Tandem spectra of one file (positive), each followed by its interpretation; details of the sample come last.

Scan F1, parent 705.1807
82.9509 3
85.0287 12 C4H5O2+
107.0496 11 C7H7O+
145.0502 3
149.0597 3
269.0444 5 C15H9O5+
281.0431 11
283.0598 23 C16H11O5+
334.8048 4
334.8384 3
379.0805 100 C21H15O7+
381.0951 4
391.0813 9 C22H15O7+
407.0750 55 C22H15O8+
409.0921 6 C22H17O8+
417.0974 4 C24H17O7+
419.0753 23 C23H15O8+
449.0866 6 C24H17O9+
497.1228 4
525.1174 8 C30H21O9+
541.1318 6 C27H25O12+
543.1297 4 C30H23O10+
-> Best ion formula, uncertain: C36H33O15+. (p = 0.78). tR 277 s.

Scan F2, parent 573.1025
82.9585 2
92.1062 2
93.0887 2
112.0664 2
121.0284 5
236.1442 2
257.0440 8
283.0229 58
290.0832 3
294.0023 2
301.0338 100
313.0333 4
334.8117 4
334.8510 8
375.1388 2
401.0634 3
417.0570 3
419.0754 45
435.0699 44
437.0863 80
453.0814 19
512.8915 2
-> Tentative formulas, best first: C30H21O12+ (80% of fragment height). The first would be C30H20O12 as [M+H]+. If C30H21O12+: main product ions: 453.0814 C23H17O10+, 437.0863 C23H17O9+, 435.0699 C23H15O9+, 419.0754 C23H15O8+, 313.0333 C16H9O7+, 301.0338 C15H9O7+, 257.0440 C14H9O5+, 121.0284 C7H5O2+. tR 290 s.

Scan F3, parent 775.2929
82.9512 5
121.1399 6
152.8558 6
175.0366 19
205.0893 6
217.8009 7
325.1043 24 C14H17N2O7+
334.8493 13
334.8861 12
473.1770 100 C20H29N2O11+
719.8950 6
775.2902 47 C37H47N2O16+ precursor
-> Best ion formula, uncertain: C37H47N2O16+. This ion alone may not settle the call. (p = 0.67). tR 293 s.

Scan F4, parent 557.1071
121.0285 4 C7H5O2+
257.0434 2
271.0223 3
283.0232 69
297.0390 3
301.0338 40 C15H9O7+
313.0338 5 C16H9O7+
401.0648 5 C23H13O7+
419.0755 100 C23H15O8+
437.0861 41 C23H17O9+
-> Best ion formula, uncertain: C30H21O11+. (p = 0.66). tR 306 s.

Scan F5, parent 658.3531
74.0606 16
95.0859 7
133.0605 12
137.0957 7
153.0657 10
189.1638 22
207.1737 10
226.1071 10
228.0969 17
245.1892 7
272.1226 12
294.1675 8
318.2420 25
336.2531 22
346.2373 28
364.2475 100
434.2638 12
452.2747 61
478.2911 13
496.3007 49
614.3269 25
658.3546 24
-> Mass differences fit C6H10O5 to 496.3007, C6H12O6 to 478.2911. Low-mass fragments fit 95.0859 C7H11+, 74.0606 C3H8NO+. tR 326 s.

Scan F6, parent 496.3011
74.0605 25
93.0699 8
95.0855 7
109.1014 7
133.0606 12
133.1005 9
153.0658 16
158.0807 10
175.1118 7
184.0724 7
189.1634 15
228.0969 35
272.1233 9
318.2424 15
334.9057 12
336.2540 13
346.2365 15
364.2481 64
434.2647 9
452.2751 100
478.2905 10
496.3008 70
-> Tentative formulas, best first: C25H42N3O7+ (96% of fragment height). Mass differences fit H2O to 478.2905. Low-mass fragments fit 133.1005 C10H13+, 109.1014 C8H13+, 95.0855 C7H11+, 93.0699 C7H9+, 74.0605 C3H8NO+. tR 326 s.

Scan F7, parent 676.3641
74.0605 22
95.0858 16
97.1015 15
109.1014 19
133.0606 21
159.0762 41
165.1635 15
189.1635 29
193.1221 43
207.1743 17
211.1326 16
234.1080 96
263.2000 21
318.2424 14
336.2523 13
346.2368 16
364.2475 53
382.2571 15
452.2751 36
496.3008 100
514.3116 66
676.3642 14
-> Mass differences fit C6H10O5 to 514.3116, C6H12O6 to 496.3008. Low-mass fragments fit 165.1635 C12H21+, 159.0762 C6H11N2O3+, 109.1014 C8H13+, 97.1015 C7H13+, 95.0858 C7H11+, 74.0605 C3H8NO+. tR 327 s.

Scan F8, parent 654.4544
82.9490 6
86.0970 11 C5H12N+
115.0726 6
115.0864 19 C5H11N2O+
198.1234 8 C9H16N3O2+
213.1597 15 C11H21N2O2+
216.1338 23 C9H18N3O3+
227.1746 30
277.0818 8 C13H13N2O5+
278.0845 11
326.2451 28 C17H32N3O3+
329.2169 10 C13H27N7O3+•
334.9355 20
334.9923 8
392.3491 6
414.1636 8
415.1689 19
473.3460 7
541.3705 17 C26H49N6O6+
550.0145 9
636.4431 23 C32H58N7O6+ loss of H2O
654.4532 100 C32H60N7O7+ precursor
-> Best ion formula, uncertain: C32H60N7O7+. (p = 0.61). tR 336 s.

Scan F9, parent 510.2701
82.9395 2
85.0288 9 C4H5O2+
127.0389 3
227.1427 4 C16H19O+
267.1733 2
269.1887 3
285.1845 57 C19H25O2+
303.1949 78 C19H27O3+
313.1799 6 C20H25O3+
331.1898 100 C20H27O4+
334.8888 3
334.9249 7
334.9846 2
337.9585 2
352.0365 2
-> Ion C26H40NO9+, likely [M+NH4]+ of C26H36O9; structure open. (p = 0.86). tR 339 s.

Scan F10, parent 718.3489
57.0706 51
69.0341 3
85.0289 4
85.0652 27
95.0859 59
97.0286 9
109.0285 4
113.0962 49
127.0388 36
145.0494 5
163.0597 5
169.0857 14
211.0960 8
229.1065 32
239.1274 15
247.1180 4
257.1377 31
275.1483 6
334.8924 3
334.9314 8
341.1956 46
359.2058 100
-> Tentative formulas, best first: C30H56NO18+ (97% of fragment height). If C30H56NO18+: assigned ions: 359.2058 C18H31O7+, 341.1956 C18H29O6+, 275.1483 C13H23O6+, 257.1377 C13H21O5+, 247.1180 C11H19O6+, 239.1274 C13H19O4+, 229.1065 C11H17O5+, 211.0960 C11H15O4+, 169.0857 C9H13O3+, 163.0597 C6H11O5+, 145.0494 C6H9O4+, 127.0388 C6H7O3+, 113.0962 C7H13O+, 97.0286 C5H5O2+, 95.0859 C7H11+, 85.0652 C5H9O+, 85.0289 C4H5O2+, 57.0706 C4H9+. tR 342 s.

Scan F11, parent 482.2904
65.0632 2
105.9906 2
118.0423 2
258.1127 9 C15H16NO3+
286.1068 26 C16H16NO4+
334.9632 4
335.0045 9
344.1487 57 C19H22NO5+
444.4089 3
482.2896 100 C29H40NO5+ precursor
-> Best ion formula, uncertain: C29H40NO5+. (p = 0.54). tR 352 s.

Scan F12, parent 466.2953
95.0857 1
240.1017 2
242.1164 7
270.1122 19 C16H16NO3+
282.1475 2
284.1272 1
310.1431 1
328.1538 45 C19H22NO4+
335.0483 2
342.1696 2 C20H24NO4+
420.2872 2
466.2946 100 C29H40NO4+ precursor
-> Ion C29H40NO4+, likely [M+H]+ of C29H39NO4; structure open. (p = 0.87). tR 399 s.
Candidates for C29H39NO4 [M+H]+, with the chance of each: CC=CC(=CC)N1Cc2c(cc(O)c3c2OC(C)(CCC=C(C)CCC=C(C)C)C(O)C3)C1=O (14%); not listed (86%)

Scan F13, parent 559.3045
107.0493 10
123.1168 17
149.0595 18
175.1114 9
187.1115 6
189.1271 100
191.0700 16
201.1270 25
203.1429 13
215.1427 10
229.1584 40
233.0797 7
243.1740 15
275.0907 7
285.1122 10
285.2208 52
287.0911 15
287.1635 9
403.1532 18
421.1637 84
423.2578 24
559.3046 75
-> Tentative formulas, best first: C28H48O9P+ (100% of fragment height). Low-mass fragments fit 123.1168 C9H15+, 107.0493 C7H7O+. tR 442 s.

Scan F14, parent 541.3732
81.0704 48 C6H9+
95.0858 66 C7H11+
97.1015 58 C7H13+
107.0857 22 C8H11+
109.1013 61 C8H13+
111.1171 27 C8H15+
121.1014 29 C9H13+
123.1168 43 C9H15+
125.0960 49 C8H13O+
137.1323 79 C10H17+
139.1114 19 C9H15O+
143.1066 44 C8H15O2+
147.1169 21 C11H15+
163.1479 24 C12H19+
189.1637 19 C14H21+
203.1790 41 C15H23+
217.1947 59 C16H25+
235.2052 74 C16H27O+
315.3044 80 C23H39+
333.3143 100 C23H41O+
379.3206 35 C24H43O3+
541.3812 19
-> Best ion formula, uncertain: C30H53O8+. (p = 0.83). tR 460 s.

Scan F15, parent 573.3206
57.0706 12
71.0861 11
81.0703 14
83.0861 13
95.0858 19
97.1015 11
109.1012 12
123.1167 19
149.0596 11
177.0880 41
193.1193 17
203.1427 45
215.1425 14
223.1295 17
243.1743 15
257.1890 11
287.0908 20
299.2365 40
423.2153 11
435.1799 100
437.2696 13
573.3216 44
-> Tentative formulas, best first: C28H49N2O8S+ (100% of fragment height). Low-mass fragments fit 123.1167 C9H15+, 109.1012 C8H13+, 97.1015 C7H13+, 95.0858 C7H11+, 83.0861 C6H11+, 81.0703 C6H9+, 71.0861 C5H11+, 57.0706 C4H9+. tR 464 s.

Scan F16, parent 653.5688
95.0858 29 C7H11+
97.1014 8 C7H13+
107.0856 4
109.1013 26 C8H13+
121.1007 3
123.1167 8 C9H15+
125.0958 2
149.1321 2
163.1478 13 C12H19+
165.1636 6 C12H21+
181.1584 17 C12H21O+
183.1741 100 C12H23O+
199.1689 14 C12H23O2+
237.2207 10 C16H29O+
255.2311 4 C16H31O2+
309.2776 6 C20H37O2+
310.2828 6
375.1196 3
397.2339 4
417.3719 12
435.3823 31 C28H51O3+
453.3930 47 C28H53O4+
-> Best ion formula, uncertain: C40H77O6+. (p = 0.89). tR 476 s.

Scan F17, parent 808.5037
71.0497 14 C4H7O+
81.0704 17 C6H9+
95.0858 24 C7H11+
97.1015 22 C7H13+
109.1014 26 C8H13+
123.1169 18 C9H15+
125.0961 31 C8H13O+
137.1323 33 C10H17+
143.1065 40 C8H15O2+
171.1013 25 C9H15O3+
189.1117 45 C9H17O4+
197.0807 26 C10H13O4+
203.1794 18 C15H23+
207.1740 17 C14H23O+
207.2101 14 C15H27+
217.1947 30 C16H25+
235.2052 70 C16H27O+
262.2525 22 C18H32N+
315.3042 51 C23H39+
333.3146 100 C23H41O+
361.3093 25 C24H41O2+
379.3201 94 C24H43O3+
-> Best ion formula, uncertain: C40H74NO15+. (p = 0.77). tR 484 s.

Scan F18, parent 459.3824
57.0706 16 C4H9+
69.0704 15 C5H9+
71.0861 13 C5H11+
81.0703 28 C6H9+
83.0859 17 C6H11+
85.1015 9 C6H13+
97.1014 14 C7H13+
111.1169 12 C8H15+
151.0751 13 C9H11O2+
165.0907 87 C10H13O2+
175.0751 10 C11H11O2+
177.0907 29 C11H13O2+
189.0907 19 C12H13O2+
191.1063 23 C12H15O2+
203.1062 100 C13H15O2+
205.1219 14 C13H17O2+
217.1218 20 C14H17O2+
231.1375 23 C15H19O2+
235.1322 27 C14H19O3+
245.1531 10 C16H21O2+
399.3208 13
427.3562 36 C29H47O2+ loss of CH4O
-> Ion formula C30H51O3+; adduct and structure open. A better scan would help confirm this. (p = 0.97). tR 487 s.

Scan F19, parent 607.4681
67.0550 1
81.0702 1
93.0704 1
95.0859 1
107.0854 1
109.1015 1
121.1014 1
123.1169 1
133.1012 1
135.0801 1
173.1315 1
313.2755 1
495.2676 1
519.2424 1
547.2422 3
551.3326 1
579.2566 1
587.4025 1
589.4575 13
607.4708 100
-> Tentative formulas, best first: C35H63N2O6+ (66% of fragment height). The first would be C35H62N2O6 as [M+H]+. If C35H63N2O6+: fragment formulas: 589.4575 C35H61N2O5+, 313.2755 C19H37O3+, 133.1012 C10H13+, 123.1169 C9H15+, 121.1014 C9H13+, 109.1015 C8H13+, 107.0854 C8H11+, 95.0859 C7H11+, 81.0702 C6H9+. Mass differences fit H2O to 589.4575. tR 498 s.

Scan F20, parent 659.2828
109.1011 1 C8H13+
121.1006 1 C9H13+
135.1166 1 C10H15+
193.1189 2
217.1207 1 C12H18NaO2+
219.0992 6 C11H16NaO3+
301.1773 1 C17H26NaO3+
329.2466 1
347.1832 1 C18H28NaO5+
431.3260 2
509.1956 2 C30H30NaO6+
527.2032 4 C30H32NaO7+
541.2220 1
542.2286 7
581.4344 2
585.2474 1
599.4429 7
627.2522 4
628.2634 13 C35H41NaO9+•
629.2719 6 C35H42NaO9+ loss of CH2O
641.6189 1
659.2836 100 C36H44NaO10+ precursor
-> Best ion formula, uncertain: C36H44NaO10+. (p = 0.64). tR 500 s.

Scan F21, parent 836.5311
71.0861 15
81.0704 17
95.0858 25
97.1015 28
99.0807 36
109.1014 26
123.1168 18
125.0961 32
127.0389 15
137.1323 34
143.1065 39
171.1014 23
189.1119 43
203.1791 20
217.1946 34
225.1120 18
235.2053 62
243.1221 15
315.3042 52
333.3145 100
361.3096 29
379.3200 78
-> Tentatively the lipid PI 34:2 (C43H79O13P, [M+H]+). The selected precursor is its M+1 isotope peak. (p = 0.53). tR 502 s.

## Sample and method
Organism or sample type: Thuja occidentalis
Acquired on: Orbitrap Fusion
Run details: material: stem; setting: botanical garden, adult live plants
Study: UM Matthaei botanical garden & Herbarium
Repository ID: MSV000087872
